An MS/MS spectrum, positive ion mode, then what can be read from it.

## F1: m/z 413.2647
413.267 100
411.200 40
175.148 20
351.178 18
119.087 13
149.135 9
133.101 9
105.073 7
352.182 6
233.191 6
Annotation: Best ion formula, uncertain: C24H38NaO4+. This scan alone may not settle the call. Elutes at 3.5 min.

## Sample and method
Species: Homo sapiens
Mass spectrometer: maXis
Extract: 90% ethanol
Material: feces (swab extract)
Method: RP C18 LC-MS/MS positive, maXis qTOF
Study: AMG 500 antibiotics 09222016
